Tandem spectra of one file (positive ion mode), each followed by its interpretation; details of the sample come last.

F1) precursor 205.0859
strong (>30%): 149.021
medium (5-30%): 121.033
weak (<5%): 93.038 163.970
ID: Likely formula C12H12O3 ([M+H]+, ion C12H13O3+). Much of the strong signal is not assigned to this ion. tR 7.1 min.

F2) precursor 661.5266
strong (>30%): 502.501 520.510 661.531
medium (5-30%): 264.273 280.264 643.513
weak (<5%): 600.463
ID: Likely the lipid PE-Cer 34:1;O2 (C36H73N2O6P, [M+H]+). Estimated probability 0.73. tR 5.9 min.
Assigned peaks: 280.264: C18H34NO+; 520.510: C34H66NO2+; 643.513: C36H72N2O5P+; 661.531: C36H74N2O6P+ precursor

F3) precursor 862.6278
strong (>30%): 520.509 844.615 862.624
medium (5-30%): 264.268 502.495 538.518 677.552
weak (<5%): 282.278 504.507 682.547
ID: A weak lead: Hex2Cer 34:1;O2, C46H87NO13, [M+H]+. Estimated probability 0.66. tR 5.9 min.
Assigned peaks: 264.268: C18H34N+; 502.495: C34H64NO+; 520.509: C34H66NO2+; 538.518: C34H68NO3+; 677.552: C38H77O9+; 844.615: C46H86NO12+; 862.624: C46H88NO13+ precursor

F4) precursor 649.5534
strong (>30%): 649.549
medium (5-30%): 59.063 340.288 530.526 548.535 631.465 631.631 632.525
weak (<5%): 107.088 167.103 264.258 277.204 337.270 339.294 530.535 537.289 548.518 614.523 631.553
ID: Ion formula probably C39H73N2O5+. This ion alone may not settle the call. tR 7.4 min.

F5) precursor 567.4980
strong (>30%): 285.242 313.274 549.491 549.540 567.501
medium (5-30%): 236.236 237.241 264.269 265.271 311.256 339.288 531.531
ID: Ion formula C35H67O5+; adduct and structure open. tR 7.5 min.

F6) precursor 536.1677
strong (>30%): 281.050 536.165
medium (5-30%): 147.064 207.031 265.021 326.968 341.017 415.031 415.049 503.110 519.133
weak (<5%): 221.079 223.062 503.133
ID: Reads as siloxane background ion. Estimated probability 0.95. tR 6.9 min.

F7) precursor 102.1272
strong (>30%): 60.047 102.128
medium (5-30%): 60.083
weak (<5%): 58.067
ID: Ion formula probably C6H16N+. tR 7.4 min.

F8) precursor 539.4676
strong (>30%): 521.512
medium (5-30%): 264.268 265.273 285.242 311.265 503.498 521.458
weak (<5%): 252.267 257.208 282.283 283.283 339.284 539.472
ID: Ion formula probably C33H63O5+. Much of the strong signal is not assigned to this ion. tR 6.9 min.

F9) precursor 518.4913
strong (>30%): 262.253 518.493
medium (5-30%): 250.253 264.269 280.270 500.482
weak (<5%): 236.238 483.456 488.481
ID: Ion formula probably C34H64NO2+. This scan alone may not settle the call. Estimated probability 0.59. tR 6.4 min.
Assigned peaks: 250.253: C17H32N+; 262.253: C18H32N+; 264.269: C18H34N+; 483.456: C34H59O+; 488.481: C33H62NO+; 500.482: C34H62NO+; 518.493: C34H64NO2+ precursor

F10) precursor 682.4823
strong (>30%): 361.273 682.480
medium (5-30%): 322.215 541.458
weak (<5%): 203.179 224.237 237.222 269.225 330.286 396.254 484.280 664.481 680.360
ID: Ion formula probably C38H69NO7P+. tR 5.7 min.
Assigned peaks: 203.179: C15H23+; 224.237: C15H30N+; 361.273: C23H37O3+; 484.280: C25H43NO6P+; 541.458: C36H61O3+; 682.480: C38H69NO7P+ precursor

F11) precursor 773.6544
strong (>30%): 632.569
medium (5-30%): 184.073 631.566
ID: Ion formula C44H90N2O6P+; adduct and structure open. tR 7.4 min.

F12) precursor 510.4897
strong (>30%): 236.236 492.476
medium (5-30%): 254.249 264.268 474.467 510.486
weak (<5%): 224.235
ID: A weak lead: Cer 32:1;O2, C32H63NO3, [M+H]+. Estimated probability 0.65. tR 6.2 min.
Assigned peaks: 236.236: C16H30N+; 254.249: C16H32NO+; 264.268: C18H34N+; 474.467: C32H60NO+; 492.476: C32H62NO2+; 510.486: C32H64NO3+ precursor

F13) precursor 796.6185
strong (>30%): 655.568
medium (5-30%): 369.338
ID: A weak lead: PC O-36:1, C44H88NO7P, [M+Na]+. This ion alone may not settle the call. Estimated probability 0.67. tR 7.5 min.
Assigned peaks: 655.568: C43H75O4+

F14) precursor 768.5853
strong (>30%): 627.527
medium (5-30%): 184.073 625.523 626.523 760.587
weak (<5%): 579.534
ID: Likely formula C44H82NO7P ([M+H]+, ion C44H83NO7P+). Estimated probability 0.72. tR 6.6 min.
Assigned peaks: 184.073: C5H15NO4P+; 579.534: C37H71O4+; 626.523: C37H73NO4P+

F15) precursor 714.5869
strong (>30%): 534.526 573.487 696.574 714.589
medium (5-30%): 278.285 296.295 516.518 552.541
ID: A weak lead: HexCer 35:1;O2, C41H79NO8, [M+H]+. Estimated probability 0.59. tR 6.4 min.
Assigned peaks: 278.285: C19H36N+; 296.295: C19H38NO+; 534.526: C35H68NO2+; 696.574: C41H78NO7+; 714.589: C41H80NO8+ precursor

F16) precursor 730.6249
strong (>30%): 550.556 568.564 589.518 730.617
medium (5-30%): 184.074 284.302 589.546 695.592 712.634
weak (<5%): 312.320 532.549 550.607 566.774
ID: Likely the lipid HexCer 36:0;O2 (C42H83NO8, [M+H]+). This scan alone may not settle the call. Estimated probability 0.81. tR 7.1 min.
Assigned peaks: 550.556: C36H72NO2+; 568.564: C36H74NO3+; 730.617: C42H84NO8+ precursor

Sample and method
Source: Homo sapiens
Method: positive mode QTOF lipidomics
Treatment: oleic acid 200 uM
Time: 24 h
Material: cultured hepatoma cells
Medium: delipidated serum DMEM
Genotype: GCKR P446L overexpression
Strain: HuH-7 Lok
Data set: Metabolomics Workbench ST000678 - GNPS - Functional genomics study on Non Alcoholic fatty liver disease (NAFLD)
